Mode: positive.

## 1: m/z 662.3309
x=102.053 | h=25
x=129.101 | h=100 | annotation=C6H13N2O+
x=183.147 | h=49 | annotation=C10H19N2O+
x=184.107 | h=23 | annotation=C8H14N3O2+
x=187.071 | h=32
x=195.076 | h=63 | annotation=C9H11N2O3+
x=212.103 | h=44 | annotation=C9H14N3O3+
x=216.131 | h=36
x=217.082 | h=37
x=221.128 | h=23 | annotation=C12H17N2O2+
x=240.134 | h=46 | annotation=C11H18N3O3+
x=258.106 | h=24
x=266.148 | h=60 | annotation=C13H20N3O3+
x=307.180 | h=24 | annotation=C20H23N2O+
x=308.159 | h=95
x=313.187 | h=38
x=325.186 | h=54
x=442.227 | h=22
-> Tentative composition C27H48N7O12+. Retention time: 2.4 min.

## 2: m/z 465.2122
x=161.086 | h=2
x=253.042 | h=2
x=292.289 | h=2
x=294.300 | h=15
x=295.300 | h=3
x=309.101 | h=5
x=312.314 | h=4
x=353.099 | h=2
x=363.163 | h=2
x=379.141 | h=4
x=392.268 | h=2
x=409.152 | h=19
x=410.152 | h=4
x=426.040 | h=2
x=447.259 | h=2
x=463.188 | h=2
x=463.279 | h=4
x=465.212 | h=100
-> Neutral losses: C4H8 to 409.152. Retention time: 7.3 min.

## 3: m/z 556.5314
x=175.112 | h=15 | annotation=C12H15O+
x=238.254 | h=16 | annotation=C16H32N+
x=256.261 | h=26 | annotation=C16H34NO+
x=264.267 | h=61 | annotation=C18H34N+
x=265.254 | h=25
x=270.282 | h=14
x=273.989 | h=15
x=282.277 | h=63 | annotation=C18H36NO+
x=282.311 | h=17 | annotation=C19H40N+
x=283.285 | h=34
x=300.288 | h=73 | annotation=C18H38NO2+
x=318.296 | h=49 | annotation=C18H40NO3+
x=318.345 | h=15
x=319.304 | h=23
x=415.170 | h=17
x=520.507 | h=22 | annotation=C34H66NO2+ (2 H2O lost)
x=538.515 | h=100 | annotation=C34H68NO3+ (H2O lost)
x=556.534 | h=17
-> Tentative composition C34H70NO4+. Retention time: 12.4 min.

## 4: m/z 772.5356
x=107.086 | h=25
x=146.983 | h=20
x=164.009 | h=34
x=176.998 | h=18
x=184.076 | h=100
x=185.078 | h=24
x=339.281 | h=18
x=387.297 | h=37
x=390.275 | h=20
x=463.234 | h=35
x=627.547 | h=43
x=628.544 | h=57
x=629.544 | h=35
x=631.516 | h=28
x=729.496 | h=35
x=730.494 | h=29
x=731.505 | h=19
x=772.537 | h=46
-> Neutral losses: C2H8NO4P to 631.516. By mass alone: 107.086 C8H11+. Retention time: 12.5 min.

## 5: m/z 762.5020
x=109.100 | h=11
x=120.966 | h=20
x=164.007 | h=52 | annotation=C2H8NNaO4P+
x=184.073 | h=100
x=186.078 | h=12
x=239.237 | h=11 | annotation=C16H31O+
x=313.274 | h=17
x=575.498 | h=26
x=576.503 | h=13
x=599.499 | h=19
x=600.505 | h=15
x=621.480 | h=51 | annotation=C39H66NaO4+
x=622.485 | h=31
x=623.495 | h=26
x=625.519 | h=20
x=719.457 | h=20 | annotation=C39H69NaO8P+ (C2H5N lost)
x=720.459 | h=17 | annotation=C38H68NNaO8P+ (C3H6 lost)
x=762.497 | h=36 | annotation=C41H74NNaO8P+ precursor
-> Tentative composition C41H74NNaO8P+. Class: Glycerophospholipids. Retention time: 12.0 min.

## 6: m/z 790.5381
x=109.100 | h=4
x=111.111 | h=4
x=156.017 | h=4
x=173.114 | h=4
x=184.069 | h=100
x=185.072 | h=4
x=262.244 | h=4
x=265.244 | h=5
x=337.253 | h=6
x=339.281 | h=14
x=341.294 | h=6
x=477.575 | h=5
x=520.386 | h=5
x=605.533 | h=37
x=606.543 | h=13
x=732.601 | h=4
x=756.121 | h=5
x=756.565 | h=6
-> Tentative composition C45H77NO8P+. Retention time: 10.7 min.

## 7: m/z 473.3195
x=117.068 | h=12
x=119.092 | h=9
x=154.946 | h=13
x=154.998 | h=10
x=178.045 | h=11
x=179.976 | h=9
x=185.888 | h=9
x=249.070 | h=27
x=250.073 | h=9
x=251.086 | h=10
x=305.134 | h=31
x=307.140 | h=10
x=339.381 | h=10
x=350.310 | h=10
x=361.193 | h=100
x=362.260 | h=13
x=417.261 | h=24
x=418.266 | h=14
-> Ranked ion formulas (unconfirmed): C24H45N2O7+ (69% of fragment height). Retention time: 11.4 min.

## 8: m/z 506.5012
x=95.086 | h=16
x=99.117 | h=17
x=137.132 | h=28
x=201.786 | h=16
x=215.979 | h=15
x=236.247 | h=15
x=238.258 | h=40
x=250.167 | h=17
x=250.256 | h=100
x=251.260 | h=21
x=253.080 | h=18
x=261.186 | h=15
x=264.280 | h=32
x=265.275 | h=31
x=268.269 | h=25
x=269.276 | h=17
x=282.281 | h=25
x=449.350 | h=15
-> By mass alone: 99.117 C7H15+, 95.086 C7H11+. Retention time: 12.6 min.

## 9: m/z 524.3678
x=137.096 | h=10 | annotation=C9H13O+
x=144.025 | h=16
x=155.013 | h=28
x=166.985 | h=10
x=168.039 | h=10
x=173.016 | h=11
x=179.178 | h=10 | annotation=C13H23+
x=184.074 | h=48
x=233.154 | h=13 | annotation=C15H21O2+
x=341.302 | h=61 | annotation=C21H41O3+
x=342.357 | h=11
x=352.359 | h=25 | annotation=C23H46NO+
x=353.355 | h=10
x=353.405 | h=11
x=354.299 | h=21 | annotation=C21H40NO3+
x=383.349 | h=100 | annotation=C24H47O3+
x=384.356 | h=25
x=469.152 | h=11
-> Tentative composition C26H55NO7P+. Class: Glycerophospholipids. Retention time: 8.1 min.

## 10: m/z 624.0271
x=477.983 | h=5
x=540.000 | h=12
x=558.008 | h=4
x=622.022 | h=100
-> Likely inorganic or metal-containing ion. A better scan would help confirm this. Retention time: 4.0 min.

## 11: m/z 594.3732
x=98.983 | h=12 | annotation=H4O4P+
x=106.046 | h=11
x=109.098 | h=11
x=119.085 | h=18 | annotation=C9H11+
x=121.124 | h=7
x=123.114 | h=9
x=155.009 | h=31 | annotation=C3H8O5P+
x=173.020 | h=12 | annotation=C3H10O6P+
x=184.074 | h=19 | annotation=C12H10NO+
x=335.326 | h=21 | annotation=C23H43O+
x=353.269 | h=9 | annotation=C21H37O4+
x=391.353 | h=8 | annotation=C26H47O2+
x=409.365 | h=100 | annotation=C26H49O3+
x=410.368 | h=26
x=411.375 | h=7
x=422.363 | h=7 | annotation=C26H48NO3+
x=423.365 | h=10
x=490.345 | h=7 | annotation=C29H48NO5+
-> Tentatively the lipid PS O-23:1 (C29H56NO9P, [M+H]+). Retention time: 8.2 min.

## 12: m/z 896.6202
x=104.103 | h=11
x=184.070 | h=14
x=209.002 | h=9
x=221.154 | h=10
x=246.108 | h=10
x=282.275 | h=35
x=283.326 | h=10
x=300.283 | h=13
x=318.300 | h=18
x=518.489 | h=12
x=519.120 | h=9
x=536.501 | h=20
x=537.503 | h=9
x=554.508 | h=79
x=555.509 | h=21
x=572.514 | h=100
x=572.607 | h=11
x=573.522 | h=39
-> Neutral losses: C12H20O10 to 572.514. Retention time: 9.9 min.

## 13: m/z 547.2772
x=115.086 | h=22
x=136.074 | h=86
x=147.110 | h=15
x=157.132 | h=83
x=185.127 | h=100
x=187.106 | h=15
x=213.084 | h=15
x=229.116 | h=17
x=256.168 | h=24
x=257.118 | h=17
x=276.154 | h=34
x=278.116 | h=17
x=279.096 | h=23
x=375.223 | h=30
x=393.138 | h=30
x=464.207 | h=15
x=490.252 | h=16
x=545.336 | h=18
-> By mass alone: 147.110 C6H15N2O2+, 115.086 C5H11N2O+. Retention time: 2.4 min.

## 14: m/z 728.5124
x=146.980 | h=13 | annotation=C2H5NaO4P+
x=184.071 | h=100
x=185.076 | h=5
x=523.467 | h=5
x=545.449 | h=11
x=587.493 | h=5 | annotation=C36H68NaO4+
x=669.435 | h=8 | annotation=C35H67NaO8P+ (C3H9N lost)
x=670.438 | h=4 | annotation=C34H66NNaO8P+ (C4H10 lost)
x=728.512 | h=8 | annotation=C38H76NNaO8P+ precursor
-> Tentative composition C38H76NNaO8P+. Class: Glycerophospholipids. A better scan would help confirm this. Retention time: 11.9 min.

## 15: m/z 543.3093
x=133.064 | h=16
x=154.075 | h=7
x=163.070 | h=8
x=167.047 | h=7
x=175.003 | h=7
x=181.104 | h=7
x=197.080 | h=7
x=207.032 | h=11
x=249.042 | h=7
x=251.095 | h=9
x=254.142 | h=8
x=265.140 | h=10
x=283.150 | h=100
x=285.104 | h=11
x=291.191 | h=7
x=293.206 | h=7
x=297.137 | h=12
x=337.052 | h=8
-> Ranked ion formulas (unconfirmed): C27H47N2O7S+ (91% of fragment height). Retention time: 4.7 min.

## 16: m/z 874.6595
x=154.173 | h=6
x=170.011 | h=6
x=184.075 | h=75 | annotation=C12H10NO+
x=184.100 | h=6
x=185.075 | h=9
x=251.954 | h=8 | annotation=C5H3NO9P+
x=260.061 | h=6
x=264.273 | h=14
x=265.257 | h=14
x=352.281 | h=10 | annotation=C21H38NO3+
x=388.128 | h=8
x=425.402 | h=6
x=518.501 | h=11
x=536.504 | h=10
x=689.648 | h=100 | annotation=C42H90O4P+
x=689.818 | h=6
x=690.652 | h=54 | annotation=C41H89NO4P+
x=691.654 | h=16
-> Probably PS 42:1, C48H92NO10P, as [M+H]+. A better scan would help confirm this. Retention time: 10.5 min.

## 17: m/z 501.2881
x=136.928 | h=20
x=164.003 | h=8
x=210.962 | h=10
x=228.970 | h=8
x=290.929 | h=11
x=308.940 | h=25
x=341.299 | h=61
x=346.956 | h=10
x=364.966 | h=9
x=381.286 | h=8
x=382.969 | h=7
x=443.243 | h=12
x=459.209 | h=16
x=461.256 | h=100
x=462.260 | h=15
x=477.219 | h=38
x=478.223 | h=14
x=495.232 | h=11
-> Tentative composition C24H47NaO7P+. Another ion of the same compound would help confirm this. Much of the strong signal is not assigned to this ion. Retention time: 6.8 min.

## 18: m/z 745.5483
x=131.086 | h=5 | annotation=C10H11+
x=184.071 | h=100 | annotation=C5H15NO4P+
x=185.074 | h=5
x=264.266 | h=4 | annotation=C18H34N+
x=313.270 | h=7 | annotation=C19H37O3+
x=314.274 | h=7
x=359.255 | h=8
x=599.494 | h=4
x=600.499 | h=11
x=601.502 | h=31
x=602.506 | h=10
-> Probably PC 32:3, C40H74NO8P, as [M+NH4]+. Retention time: 12.0 min.

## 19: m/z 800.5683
x=184.070 | h=100 | annotation=C5H15NO4P+
x=185.075 | h=4
x=283.996 | h=4
x=361.269 | h=12 | annotation=C23H37O3+
x=413.261 | h=19
x=800.570 | h=7 | annotation=C44H83NO9P+ precursor
-> Tentative composition C44H83NO9P+. A better scan would help confirm this. Retention time: 11.2 min.

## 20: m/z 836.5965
x=125.000 | h=9 | annotation=C2H6O4P+
x=184.072 | h=100 | annotation=C5H15NO4P+
x=184.102 | h=4
x=185.075 | h=11
x=186.077 | h=6
x=275.052 | h=4
x=337.282 | h=5 | annotation=C18H42O3P+
x=350.943 | h=5
x=367.222 | h=4
x=435.265 | h=4
x=457.318 | h=7
x=491.252 | h=4
x=503.282 | h=5
x=678.467 | h=10
x=679.467 | h=5
x=800.565 | h=6
x=818.598 | h=5
x=836.592 | h=9 | annotation=C44H87NO11P+ precursor
-> Tentative composition C44H87NO11P+. Another ion of the same compound would help confirm this. Retention time: 8.4 min.

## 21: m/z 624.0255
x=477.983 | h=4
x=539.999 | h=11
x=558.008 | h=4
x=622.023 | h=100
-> Likely inorganic or metal-containing ion. A better scan would help confirm this. Retention time: 17.0 min.

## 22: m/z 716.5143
x=123.114 | h=5
x=135.115 | h=7 | annotation=C10H15+
x=184.071 | h=41 | annotation=C5H15NO4P+
x=239.234 | h=7 | annotation=C16H31O+
x=263.234 | h=7 | annotation=C18H31O+
x=306.276 | h=4 | annotation=C20H36NO+
x=313.269 | h=5 | annotation=C19H37O3+
x=337.267 | h=6
x=575.497 | h=100 | annotation=C37H67O4+
x=576.501 | h=53
x=577.505 | h=10
-> Tentative composition C39H75NO8P+. Class: Glycerophospholipids. A better scan would help confirm this. Retention time: 12.0 min.

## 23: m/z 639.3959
x=184.070 | h=31 | annotation=C5H15NO4P+
x=185.069 | h=2
x=199.095 | h=2 | annotation=C10H15O4+
x=247.201 | h=2 | annotation=C12H27N2O3+
x=639.396 | h=100 | annotation=C30H60N2O10P+ precursor
-> Probably PC 22:2;O2, C30H56NO10P, as [M+NH4]+. A better scan would help confirm this. Retention time: 6.8 min.

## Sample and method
Organism: Homo sapiens
Instrument: maXis
Material: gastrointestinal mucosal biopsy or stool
Method: organic extract, maXis
Project: Human dataset
Tags: Human, Gastrointestinal tract
Accession: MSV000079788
